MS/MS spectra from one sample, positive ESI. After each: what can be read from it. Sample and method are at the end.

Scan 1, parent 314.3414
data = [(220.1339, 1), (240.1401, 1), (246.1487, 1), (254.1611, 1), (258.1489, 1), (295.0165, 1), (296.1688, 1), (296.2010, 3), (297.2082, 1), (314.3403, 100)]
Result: Composition C20H44NO+; not identified further. This scan alone may not settle the call. Elutes at 463 s.

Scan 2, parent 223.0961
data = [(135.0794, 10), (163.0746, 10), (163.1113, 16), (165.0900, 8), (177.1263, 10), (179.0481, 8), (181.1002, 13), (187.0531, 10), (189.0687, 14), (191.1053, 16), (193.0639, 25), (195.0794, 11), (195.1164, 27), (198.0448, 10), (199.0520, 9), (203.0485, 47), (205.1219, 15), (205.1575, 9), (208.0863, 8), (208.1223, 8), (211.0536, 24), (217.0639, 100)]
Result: Composition C12H15O4+; not identified further. This scan alone may not settle the call. Elutes at 466 s.

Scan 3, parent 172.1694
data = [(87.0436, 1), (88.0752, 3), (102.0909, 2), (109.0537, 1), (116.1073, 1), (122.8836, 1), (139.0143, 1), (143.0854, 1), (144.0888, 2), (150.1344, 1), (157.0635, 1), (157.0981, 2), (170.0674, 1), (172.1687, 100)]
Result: Composition C10H22NO+; not identified further. This scan alone may not settle the call. Elutes at 476 s.

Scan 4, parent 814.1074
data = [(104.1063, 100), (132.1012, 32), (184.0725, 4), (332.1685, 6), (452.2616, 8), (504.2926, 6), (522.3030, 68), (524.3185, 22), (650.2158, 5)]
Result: Fragments with one fitting formula: 132.1012 C6H14NO2+, 104.1063 C5H14NO+. Formula: undetermined. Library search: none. Elutes at 480 s.

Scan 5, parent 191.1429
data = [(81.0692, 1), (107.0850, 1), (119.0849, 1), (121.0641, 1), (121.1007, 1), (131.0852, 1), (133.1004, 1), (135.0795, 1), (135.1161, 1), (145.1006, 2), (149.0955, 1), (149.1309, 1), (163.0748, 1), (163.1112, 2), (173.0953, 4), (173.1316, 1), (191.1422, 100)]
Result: Composition C13H19O+; not identified further. Estimated probability 1.00. Elutes at 484 s.
Peaks:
  191.1422 = precursor
  173.1316 = C13H17+
  163.1112 = C11H15O+
  149.1309 = C11H17+
  149.0955 = C10H13O+
  145.1006 = C11H13+
  135.1161 = C10H15+
  135.0795 = C9H11O+
  133.1004 = C10H13+
  131.0852 = C10H11+
  121.1007 = C9H13+
  121.0641 = C8H9O+
  119.0849 = C9H11+
  107.0850 = C8H11+
  81.0692 = C6H9+

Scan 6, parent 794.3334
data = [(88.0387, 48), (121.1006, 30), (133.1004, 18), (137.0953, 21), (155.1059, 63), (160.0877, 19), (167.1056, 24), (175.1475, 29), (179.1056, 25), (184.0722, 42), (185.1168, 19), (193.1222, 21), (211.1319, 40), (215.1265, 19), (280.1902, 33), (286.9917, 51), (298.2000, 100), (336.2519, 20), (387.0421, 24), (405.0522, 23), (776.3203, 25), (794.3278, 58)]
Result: Neutral losses: H2O to 776.3203. Fragments with one fitting formula: 155.1059 C9H15O2+, 137.0953 C9H13O+, 133.1004 C10H13+, 121.1006 C9H13+, 88.0387 C3H6NO2+. Formula: undetermined. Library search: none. Elutes at 485 s.

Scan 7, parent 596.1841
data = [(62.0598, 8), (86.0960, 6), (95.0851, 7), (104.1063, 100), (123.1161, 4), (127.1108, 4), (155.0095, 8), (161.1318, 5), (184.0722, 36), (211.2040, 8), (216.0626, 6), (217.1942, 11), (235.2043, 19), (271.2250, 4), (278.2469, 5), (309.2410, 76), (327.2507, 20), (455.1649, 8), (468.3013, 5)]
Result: Fragments with one fitting formula: 104.1063 C5H14NO+, 95.0851 C7H11+, 86.0960 C5H12N+, 62.0598 C2H8NO+. Formula: undetermined. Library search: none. Elutes at 487 s.

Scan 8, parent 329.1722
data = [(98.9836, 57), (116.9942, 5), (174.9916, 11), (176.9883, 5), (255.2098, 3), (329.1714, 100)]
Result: Candidate ion formulas, none certain: C13H30O7P+ (38% of fragment height). Top candidate: [M+H]+ of C13H29O7P. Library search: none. Elutes at 488 s.

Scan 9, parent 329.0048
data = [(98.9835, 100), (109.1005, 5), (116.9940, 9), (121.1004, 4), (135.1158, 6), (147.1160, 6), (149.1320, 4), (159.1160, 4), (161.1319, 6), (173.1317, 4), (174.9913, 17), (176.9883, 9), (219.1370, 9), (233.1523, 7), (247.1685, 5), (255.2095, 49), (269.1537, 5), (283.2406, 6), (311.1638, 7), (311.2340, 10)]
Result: Formula: undetermined. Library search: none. Elutes at 489 s.

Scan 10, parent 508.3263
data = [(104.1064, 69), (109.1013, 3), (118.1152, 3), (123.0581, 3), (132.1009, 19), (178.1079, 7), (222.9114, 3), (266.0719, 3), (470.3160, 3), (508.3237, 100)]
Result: Ion formula probably C28H46NO7+. This scan alone may not settle the call. Estimated probability 0.77. Elutes at 491 s.
Peaks:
  508.3237 = precursor
  132.1009 = C6H14NO2+
  109.1013 = C8H13+
  104.1064 = C5H14NO+

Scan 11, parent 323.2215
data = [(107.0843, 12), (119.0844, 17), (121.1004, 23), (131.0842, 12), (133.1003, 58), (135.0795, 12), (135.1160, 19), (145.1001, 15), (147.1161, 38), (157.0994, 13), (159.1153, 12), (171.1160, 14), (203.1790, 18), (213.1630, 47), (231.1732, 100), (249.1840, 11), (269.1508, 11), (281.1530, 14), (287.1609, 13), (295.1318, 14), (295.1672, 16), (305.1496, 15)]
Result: Tentatively the lipid MG 16:4 (C19H30O4, [M+H]+). This scan alone may not settle the call. Estimated probability 0.51. Elutes at 493 s.
Peaks:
  249.1840 = C16H25O2+
  231.1732 = C16H23O+
  213.1630 = C16H21+
  203.1790 = C15H23+
  171.1160 = C13H15+
  159.1153 = C12H15+
  147.1161 = C11H15+
  145.1001 = C11H13+
  135.1160 = C10H15+
  135.0795 = C9H11O+
  133.1003 = C10H13+
  131.0842 = C10H11+
  121.1004 = C9H13+
  119.0844 = C9H11+
  107.0843 = C8H11+

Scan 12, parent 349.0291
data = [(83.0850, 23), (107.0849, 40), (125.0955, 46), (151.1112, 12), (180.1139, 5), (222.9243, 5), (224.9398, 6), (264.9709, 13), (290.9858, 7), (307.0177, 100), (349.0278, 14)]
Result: Neutral losses: C2H2O to 307.0177. Candidate ion formulas, none certain: C10H15NaO10P+ (77% of fragment height); C14H14BrN4O2+ (80% of fragment height). Top candidate: [M+Na]+ of C10H15O10P. Assuming C10H15NaO10P+: peaks explained: 307.0177 C8H13NaO9P+, 290.9858 C7H9NaO9P+, 264.9709 C5H7NaO9P+, 224.9398 C2H3NaO9P+, 222.9243 C2HNaO9P+, 125.0955 C8H13O+, 107.0849 C8H11+, 83.0850 C6H11+. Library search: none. Elutes at 503 s.

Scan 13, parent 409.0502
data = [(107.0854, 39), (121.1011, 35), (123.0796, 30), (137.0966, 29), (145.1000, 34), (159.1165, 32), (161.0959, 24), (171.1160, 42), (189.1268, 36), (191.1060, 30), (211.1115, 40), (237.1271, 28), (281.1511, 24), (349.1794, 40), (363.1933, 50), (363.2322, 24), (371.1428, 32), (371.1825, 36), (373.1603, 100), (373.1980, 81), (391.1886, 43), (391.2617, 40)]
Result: Fragments with one fitting formula: 171.1160 C13H15+, 159.1165 C12H15+, 123.0796 C8H11O+, 121.1011 C9H13+, 107.0854 C8H11+. Formula: undetermined. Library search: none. Elutes at 503 s.

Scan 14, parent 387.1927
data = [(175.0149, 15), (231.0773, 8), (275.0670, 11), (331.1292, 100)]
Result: Ion formula probably C21H32KO4+. Another ion of the same compound would help confirm this. Estimated probability 0.59. Elutes at 506 s.
Peaks:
  331.1292 = C17H24KO4+
  275.0670 = C13H16KO4+
  231.0773 = C12H16KO2+
  175.0149 = C8H8KO2+

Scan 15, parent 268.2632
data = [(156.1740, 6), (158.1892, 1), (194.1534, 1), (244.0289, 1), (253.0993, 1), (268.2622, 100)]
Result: Likely formula C17H33NO ([M+H]+, ion C17H34NO+). Estimated probability 0.88. Elutes at 511 s.
Peaks:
  268.2622 = precursor
  158.1892 = C10H24N+
  156.1740 = C10H22N+

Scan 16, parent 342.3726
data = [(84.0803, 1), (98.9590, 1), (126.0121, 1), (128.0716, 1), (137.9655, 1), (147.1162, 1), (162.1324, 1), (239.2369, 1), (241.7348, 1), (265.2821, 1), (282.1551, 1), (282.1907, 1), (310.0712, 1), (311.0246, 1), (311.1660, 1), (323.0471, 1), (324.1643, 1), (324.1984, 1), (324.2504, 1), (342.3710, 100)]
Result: Composition C22H48NO+; not identified further. This scan alone may not settle the call. Elutes at 513 s.

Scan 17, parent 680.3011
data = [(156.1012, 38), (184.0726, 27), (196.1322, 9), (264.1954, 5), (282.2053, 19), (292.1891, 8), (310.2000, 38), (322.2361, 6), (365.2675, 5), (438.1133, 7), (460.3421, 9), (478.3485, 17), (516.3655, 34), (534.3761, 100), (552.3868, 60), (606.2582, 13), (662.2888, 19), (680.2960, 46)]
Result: Neutral losses: H2O to 662.2888. Fragments with one fitting formula: 156.1012 C8H14NO2+. Formula: undetermined. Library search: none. Elutes at 514 s.

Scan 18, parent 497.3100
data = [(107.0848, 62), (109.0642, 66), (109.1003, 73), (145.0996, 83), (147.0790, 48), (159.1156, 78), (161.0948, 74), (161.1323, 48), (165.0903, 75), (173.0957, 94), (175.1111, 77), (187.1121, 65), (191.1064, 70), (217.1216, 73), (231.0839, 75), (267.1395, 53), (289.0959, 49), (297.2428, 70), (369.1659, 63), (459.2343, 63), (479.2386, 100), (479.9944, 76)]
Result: Ion formula probably C27H45O8+. Estimated probability 0.60. Elutes at 518 s.
Peaks:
  217.1216 = C14H17O2+
  191.1064 = C12H15O2+
  175.1111 = C12H15O+
  173.0957 = C12H13O+
  165.0903 = C10H13O2+
  161.1323 = C12H17+
  161.0948 = C11H13O+
  159.1156 = C12H15+
  147.0790 = C10H11O+
  145.0996 = C11H13+
  109.1003 = C8H13+
  109.0642 = C7H9O+
  107.0848 = C8H11+
Possible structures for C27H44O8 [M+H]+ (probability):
  CC(C)(O)CCC(O)C(C)(O)C1CCC2(O)C3=CC(=O)C4(O)CC(O)C(O)CC4(C)C3CCC12C: 11%
  muristerone a, CC(C)CCC(O)C(C)(O)C1CCC2(O)C3=CC(=O)C4(O)CC(O)C(O)CC4(C)C3C(O)CC12C: 3%
  not listed: 86%

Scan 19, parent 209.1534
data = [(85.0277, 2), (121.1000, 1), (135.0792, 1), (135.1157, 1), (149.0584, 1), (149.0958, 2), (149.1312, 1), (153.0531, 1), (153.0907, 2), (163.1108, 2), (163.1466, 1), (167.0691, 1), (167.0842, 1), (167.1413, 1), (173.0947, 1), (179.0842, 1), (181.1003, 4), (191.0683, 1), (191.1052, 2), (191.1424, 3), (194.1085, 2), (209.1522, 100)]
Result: Likely formula C13H20O2 ([M+H]+, ion C13H21O2+). Estimated probability 0.81. Elutes at 519 s.
Peaks:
  209.1522 = precursor
  191.1424 = C13H19O+
  167.1413 = C11H19O+
  163.1466 = C12H19+
  163.1108 = C11H15O+
  153.0907 = C9H13O2+
  149.1312 = C11H17+
  149.0958 = C10H13O+
  135.1157 = C10H15+
  135.0792 = C9H11O+
  121.1000 = C9H13+
  85.0277 = C4H5O2+

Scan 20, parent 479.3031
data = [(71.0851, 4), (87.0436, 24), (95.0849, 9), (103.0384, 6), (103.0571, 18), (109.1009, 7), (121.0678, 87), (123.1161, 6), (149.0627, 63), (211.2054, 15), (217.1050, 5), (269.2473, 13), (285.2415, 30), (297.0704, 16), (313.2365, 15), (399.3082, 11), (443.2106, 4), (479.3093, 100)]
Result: Candidate ion formulas, none certain: C24H47O7S+ (79% of fragment height). Top candidate: [M+H]+ of C24H46O7S. Assuming C24H47O7S+: fragment formulas: 399.3082 C23H43O5+, 313.2365 C18H33O4+, 285.2415 C17H33O3+, 217.1050 C10H17O5+, 211.2054 C14H27O+, 149.0627 C6H13O2S+, 123.1161 C9H15+, 121.0678 C5H13OS+, 109.1009 C8H13+, 103.0571 C5H11S+, 103.0384 C4H7O3+, 95.0849 C7H11+, 87.0436 C4H7O2+, 71.0851 C5H11+. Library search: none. Elutes at 521 s.

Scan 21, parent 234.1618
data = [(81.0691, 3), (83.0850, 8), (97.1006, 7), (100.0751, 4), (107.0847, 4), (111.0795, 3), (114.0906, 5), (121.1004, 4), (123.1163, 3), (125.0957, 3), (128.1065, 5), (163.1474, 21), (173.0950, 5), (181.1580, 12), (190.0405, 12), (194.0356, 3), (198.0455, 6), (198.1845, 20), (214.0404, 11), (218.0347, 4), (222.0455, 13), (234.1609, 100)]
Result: Ion formula probably C12H25ClNO+. Elutes at 522 s.

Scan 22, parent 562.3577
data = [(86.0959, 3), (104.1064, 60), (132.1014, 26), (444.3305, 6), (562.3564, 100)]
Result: Fragments with one fitting formula: 132.1014 C6H14NO2+, 104.1064 C5H14NO+. Candidate ion formulas, none certain: C28H52NO10+ (92% of fragment height). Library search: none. Elutes at 526 s.

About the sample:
Source given for the study: environmental samples
Mass spectrometer: LTQ Orbitrap Elite
Study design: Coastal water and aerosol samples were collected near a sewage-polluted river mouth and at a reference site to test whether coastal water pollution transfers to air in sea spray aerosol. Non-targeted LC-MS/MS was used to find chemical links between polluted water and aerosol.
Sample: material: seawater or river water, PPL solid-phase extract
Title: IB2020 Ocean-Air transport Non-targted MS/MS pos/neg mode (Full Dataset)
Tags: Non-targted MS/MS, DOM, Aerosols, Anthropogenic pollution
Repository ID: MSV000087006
